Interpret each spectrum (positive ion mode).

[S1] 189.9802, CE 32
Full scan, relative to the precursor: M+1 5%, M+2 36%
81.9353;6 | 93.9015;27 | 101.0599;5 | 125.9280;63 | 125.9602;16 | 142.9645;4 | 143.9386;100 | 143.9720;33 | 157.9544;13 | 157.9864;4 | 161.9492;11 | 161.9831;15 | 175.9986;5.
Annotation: Likely inorganic or metal-containing ion. (p = 0.80). Eluted at 1011 s.

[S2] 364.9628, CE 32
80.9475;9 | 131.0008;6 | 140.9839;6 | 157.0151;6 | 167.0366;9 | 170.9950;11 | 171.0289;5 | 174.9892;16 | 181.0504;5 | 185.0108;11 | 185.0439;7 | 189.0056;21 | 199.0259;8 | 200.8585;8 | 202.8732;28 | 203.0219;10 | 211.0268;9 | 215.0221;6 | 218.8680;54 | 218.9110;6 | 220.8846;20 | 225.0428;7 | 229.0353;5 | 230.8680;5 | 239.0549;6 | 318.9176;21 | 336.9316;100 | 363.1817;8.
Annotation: Likely inorganic or metal-containing ion. This scan alone may not settle the call. (p = 0.78) The spectrum may be mixed. Eluted at 1010 s.

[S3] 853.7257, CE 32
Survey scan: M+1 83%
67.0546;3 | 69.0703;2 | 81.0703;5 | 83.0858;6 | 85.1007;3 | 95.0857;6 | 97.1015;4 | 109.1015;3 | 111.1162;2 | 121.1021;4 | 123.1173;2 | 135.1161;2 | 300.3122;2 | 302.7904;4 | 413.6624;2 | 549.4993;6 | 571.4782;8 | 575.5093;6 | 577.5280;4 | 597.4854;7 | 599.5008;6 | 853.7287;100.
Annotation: Composition C53H98NaO6+; not identified further. Likely class: Glycerolipids. (p = 0.96). Eluted at 1013 s.
Peak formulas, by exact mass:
  853.7287: C53H98NaO6+ precursor
  599.5008: C37H68NaO4+
  597.4854: C37H66NaO4+
  549.4993: C37H66NaO+
  135.1161: C10H15+
  123.1173: C9H15+
  121.1021: C9H13+
  111.1162: C8H15+
  109.1015: C8H13+
  97.1015: C7H13+
  95.0857: C7H11+
  85.1007: C6H13+
  83.0858: C6H11+
  81.0703: C6H9+
  69.0703: C5H9+
  67.0546: C5H7+

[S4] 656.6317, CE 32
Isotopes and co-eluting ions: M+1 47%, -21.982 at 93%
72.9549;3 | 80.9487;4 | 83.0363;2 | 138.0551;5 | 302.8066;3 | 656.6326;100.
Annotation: Composition C42H83NNaO2+; not identified further. Another ion of the same compound would help confirm this. Eluted at 1011 s.

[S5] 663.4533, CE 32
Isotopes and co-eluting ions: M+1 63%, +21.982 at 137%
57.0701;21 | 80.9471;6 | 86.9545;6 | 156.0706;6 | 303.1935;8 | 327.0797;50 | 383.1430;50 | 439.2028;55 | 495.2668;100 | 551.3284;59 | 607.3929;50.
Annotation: Likely Tris(2,4-di-tert-butylphenyl)phosphate, CC(C)(C)c1ccc(OP(=O)(Oc2ccc(C(C)(C)C)cc2C(C)(C)C)Oc2ccc(C(C)(C)C)cc2C(C)(C)C)c(C(C)(C)C)c1 or a close isomer (C42H63O4P, [M+H]+). Likely class: Organic phosphoric acids and derivatives. (p = 0.79). Eluted at 1012 s.
Structure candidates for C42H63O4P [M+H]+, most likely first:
  Tris(2,4-di-tert-butylphenyl)phosphate, CC(C)(C)c1ccc(OP(=O)(Oc2ccc(C(C)(C)C)cc2C(C)(C)C)Oc2ccc(C(C)(C)C)cc2C(C)(C)C)c(C(C)(C)C)c1 (0.31)
  tris(3,5-ditert-butylphenyl) phosphate, CC(C)(C)c1cc(OP(=O)(Oc2cc(C(C)(C)C)cc(C(C)(C)C)c2)Oc2cc(C(C)(C)C)cc(C(C)(C)C)c2)cc(C(C)(C)C)c1 (0.05)
  tris[2-(2,4,4-trimethylpentan-2-yl)phenyl] phosphate, CC(C)(C)CC(C)(C)c1ccccc1OP(=O)(Oc1ccccc1C(C)(C)CC(C)(C)C)Oc1ccccc1C(C)(C)CC(C)(C)C (0.05)
  not listed (0.59)
Peak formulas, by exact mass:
  607.3929: C38H56O4P+ loss of C4H8
  551.3284: C34H48O4P+
  495.2668: C30H40O4P+
  439.2028: C26H32O4P+
  57.0701: C4H9+

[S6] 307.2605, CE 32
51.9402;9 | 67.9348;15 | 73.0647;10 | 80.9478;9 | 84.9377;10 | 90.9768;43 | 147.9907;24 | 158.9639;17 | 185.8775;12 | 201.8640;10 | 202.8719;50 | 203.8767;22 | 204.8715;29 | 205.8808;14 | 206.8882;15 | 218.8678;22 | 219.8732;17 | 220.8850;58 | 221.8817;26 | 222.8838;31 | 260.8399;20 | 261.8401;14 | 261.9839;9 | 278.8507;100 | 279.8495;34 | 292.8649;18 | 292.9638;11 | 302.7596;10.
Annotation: Composition C18H36NaO2+; not identified further. Another ion of the same compound would help confirm this. Some main peaks are unassigned, so the spectrum may be mixed. The spectrum may be mixed. Eluted at 1011 s.

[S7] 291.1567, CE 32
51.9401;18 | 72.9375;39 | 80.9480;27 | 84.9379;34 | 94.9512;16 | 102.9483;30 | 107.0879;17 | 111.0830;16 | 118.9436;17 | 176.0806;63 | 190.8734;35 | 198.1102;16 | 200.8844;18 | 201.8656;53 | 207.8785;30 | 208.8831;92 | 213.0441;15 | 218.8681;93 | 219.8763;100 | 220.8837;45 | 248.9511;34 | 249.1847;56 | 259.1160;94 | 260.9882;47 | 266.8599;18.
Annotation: Likely inorganic or metal-containing ion. (p = 0.80). Eluted at 1011 s.

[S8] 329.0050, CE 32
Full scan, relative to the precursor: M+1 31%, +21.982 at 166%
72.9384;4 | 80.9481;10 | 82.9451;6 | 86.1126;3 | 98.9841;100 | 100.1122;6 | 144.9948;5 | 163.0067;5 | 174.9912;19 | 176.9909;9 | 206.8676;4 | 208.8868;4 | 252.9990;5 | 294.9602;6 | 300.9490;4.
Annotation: Likely inorganic or metal-containing ion. (p = 0.80). Eluted at 1011 s.

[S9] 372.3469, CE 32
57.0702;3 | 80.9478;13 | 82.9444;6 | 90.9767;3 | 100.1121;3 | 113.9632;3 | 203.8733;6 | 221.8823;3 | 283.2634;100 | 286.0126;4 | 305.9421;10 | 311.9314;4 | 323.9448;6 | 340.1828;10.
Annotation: [M]+ of C22H46NO3; a weak lead is 2-hexadecanoyloxyethyl-(2-hydroxyethyl)-dimethylazanium, CCCCCCCCCCCCCCCC(=O)OCC[N+](C)(C)CCO or something close to it. (p = 0.64) The spectrum may be mixed. Eluted at 1011 s.
Structure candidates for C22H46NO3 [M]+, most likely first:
  2-hexadecanoyloxyethyl-(2-hydroxyethyl)-dimethylazanium, CCCCCCCCCCCCCCCC(=O)OCC[N+](C)(C)CCO (0.64)
  not listed (0.36)
Peak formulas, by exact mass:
  283.2634: C18H35O2+ loss of C4H11NO

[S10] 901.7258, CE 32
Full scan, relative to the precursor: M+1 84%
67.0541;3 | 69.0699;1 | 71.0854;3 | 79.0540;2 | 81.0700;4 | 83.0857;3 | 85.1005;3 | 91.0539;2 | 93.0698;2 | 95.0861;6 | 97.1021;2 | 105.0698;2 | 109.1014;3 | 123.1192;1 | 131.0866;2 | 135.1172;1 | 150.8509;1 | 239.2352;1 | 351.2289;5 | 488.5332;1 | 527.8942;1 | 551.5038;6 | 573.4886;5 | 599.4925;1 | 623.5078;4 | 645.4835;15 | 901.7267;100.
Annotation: Composition C57H98NaO6+; not identified further. Likely class: Glycerolipids. (p = 0.97). Eluted at 1013 s.
Peak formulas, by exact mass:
  901.7267: C57H98NaO6+ precursor
  573.4886: C37H65O4+
  551.5038: C35H67O4+
  351.2289: C22H32NaO2+
  135.1172: C10H15+
  131.0866: C10H11+
  109.1014: C8H13+
  105.0698: C8H9+
  97.1021: C7H13+
  95.0861: C7H11+
  93.0698: C7H9+
  91.0539: C7H7+
  85.1005: C6H13+
  83.0857: C6H11+
  81.0700: C6H9+
  79.0540: C6H7+
  71.0854: C5H11+
  69.0699: C5H9+
  67.0541: C5H7+

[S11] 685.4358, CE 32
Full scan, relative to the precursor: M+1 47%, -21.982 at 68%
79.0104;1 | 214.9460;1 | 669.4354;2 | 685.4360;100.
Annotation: Composition C42H63NaO4P+; not identified further. Another ion of the same compound would help confirm this. Eluted at 1010 s.

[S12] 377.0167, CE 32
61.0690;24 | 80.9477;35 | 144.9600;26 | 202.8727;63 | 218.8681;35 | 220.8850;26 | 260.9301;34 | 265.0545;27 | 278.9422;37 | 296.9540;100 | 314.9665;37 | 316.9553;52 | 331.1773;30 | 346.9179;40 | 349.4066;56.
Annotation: Likely inorganic or metal-containing ion. (p = 0.80). Eluted at 1012 s.

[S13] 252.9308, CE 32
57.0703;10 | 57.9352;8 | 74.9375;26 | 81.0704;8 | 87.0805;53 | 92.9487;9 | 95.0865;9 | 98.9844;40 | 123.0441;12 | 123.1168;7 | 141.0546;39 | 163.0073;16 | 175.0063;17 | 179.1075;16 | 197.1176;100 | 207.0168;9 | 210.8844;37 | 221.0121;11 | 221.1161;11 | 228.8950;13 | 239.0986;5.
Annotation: Losses from the precursor: C3H6 to 210.8844. The spectrum may be mixed. Eluted at 1013 s.

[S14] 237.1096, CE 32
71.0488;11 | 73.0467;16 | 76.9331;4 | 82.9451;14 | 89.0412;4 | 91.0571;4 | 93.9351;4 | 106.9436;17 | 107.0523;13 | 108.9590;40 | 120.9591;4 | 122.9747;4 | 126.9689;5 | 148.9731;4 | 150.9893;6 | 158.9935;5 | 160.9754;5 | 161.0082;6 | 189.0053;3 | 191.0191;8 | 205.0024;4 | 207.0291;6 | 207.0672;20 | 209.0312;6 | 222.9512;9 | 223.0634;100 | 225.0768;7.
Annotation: Likely siloxane background ion. (p = 0.95) The spectrum may be mixed. Eluted at 1011 s.

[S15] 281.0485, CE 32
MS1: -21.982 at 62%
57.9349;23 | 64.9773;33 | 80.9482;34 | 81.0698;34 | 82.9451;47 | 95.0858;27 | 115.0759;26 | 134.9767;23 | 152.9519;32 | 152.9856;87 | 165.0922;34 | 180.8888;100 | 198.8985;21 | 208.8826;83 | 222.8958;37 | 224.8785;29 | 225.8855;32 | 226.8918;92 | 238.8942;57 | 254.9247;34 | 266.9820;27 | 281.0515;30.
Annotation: Likely inorganic or metal-containing ion. (p = 0.80). Eluted at 1010 s.

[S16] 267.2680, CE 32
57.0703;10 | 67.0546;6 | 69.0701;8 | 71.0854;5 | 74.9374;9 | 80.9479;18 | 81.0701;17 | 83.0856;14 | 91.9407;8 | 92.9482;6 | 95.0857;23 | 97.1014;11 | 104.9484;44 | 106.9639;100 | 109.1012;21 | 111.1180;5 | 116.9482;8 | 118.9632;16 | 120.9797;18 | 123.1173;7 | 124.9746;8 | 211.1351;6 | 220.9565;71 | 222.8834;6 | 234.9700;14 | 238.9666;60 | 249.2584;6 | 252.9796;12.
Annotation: Best ion formula, uncertain: C18H35O+. Some main peaks are unassigned, so the spectrum may be mixed. The spectrum may be mixed. Eluted at 1012 s.

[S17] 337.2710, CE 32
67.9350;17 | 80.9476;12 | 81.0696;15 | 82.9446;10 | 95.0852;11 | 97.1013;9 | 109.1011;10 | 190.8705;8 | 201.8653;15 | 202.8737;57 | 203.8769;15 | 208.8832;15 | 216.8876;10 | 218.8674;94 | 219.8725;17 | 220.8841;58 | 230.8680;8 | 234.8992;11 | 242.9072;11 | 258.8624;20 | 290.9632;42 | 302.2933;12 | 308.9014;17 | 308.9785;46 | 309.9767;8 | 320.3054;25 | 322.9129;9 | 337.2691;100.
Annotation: By mass alone: 109.1011 C8H13+, 97.1013 C7H13+, 95.0852 C7H11+, 81.0696 C6H9+. The spectrum may be mixed. Eluted at 1010 s.

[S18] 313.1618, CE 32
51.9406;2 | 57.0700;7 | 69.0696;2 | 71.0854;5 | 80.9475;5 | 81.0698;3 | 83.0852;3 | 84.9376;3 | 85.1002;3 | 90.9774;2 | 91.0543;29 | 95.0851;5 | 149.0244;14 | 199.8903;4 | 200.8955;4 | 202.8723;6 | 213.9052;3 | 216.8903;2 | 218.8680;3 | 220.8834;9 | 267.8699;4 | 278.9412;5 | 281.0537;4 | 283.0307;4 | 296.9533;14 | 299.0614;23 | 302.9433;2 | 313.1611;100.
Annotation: By mass alone: 95.0851 C7H11+, 91.0543 C7H7+, 83.0852 C6H11+, 81.0698 C6H9+, 71.0854 C5H11+, 69.0696 C5H9+, 57.0700 C4H9+. The spectrum may be mixed. Eluted at 1012 s.

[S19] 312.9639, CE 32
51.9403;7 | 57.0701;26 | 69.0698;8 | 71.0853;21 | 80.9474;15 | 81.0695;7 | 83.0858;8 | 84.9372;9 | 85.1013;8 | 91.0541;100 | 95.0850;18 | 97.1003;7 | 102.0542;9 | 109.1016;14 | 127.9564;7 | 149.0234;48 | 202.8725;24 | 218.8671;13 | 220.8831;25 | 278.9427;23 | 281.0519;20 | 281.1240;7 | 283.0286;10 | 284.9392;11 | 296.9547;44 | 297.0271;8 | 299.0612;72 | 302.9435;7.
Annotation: By mass alone: 109.1016 C8H13+, 91.0541 C7H7+, 85.1013 C6H13+, 83.0858 C6H11+, 81.0695 C6H9+, 71.0853 C5H11+, 69.0698 C5H9+, 57.0701 C4H9+. The spectrum may be mixed. Eluted at 1010 s.

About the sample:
Source: Homo sapiens
Instrument: Thermo Q Exactive HF-X Orbitrap
Sample: material: seminal plasma; clinical group: low semen quality; birth outcome: Not-live birth; seminal quality: LSQ; chromatography: Reversed phase; Acquity UPLC HSS T3 C18 (100 x 2.1mm, 1.8um)
Dataset: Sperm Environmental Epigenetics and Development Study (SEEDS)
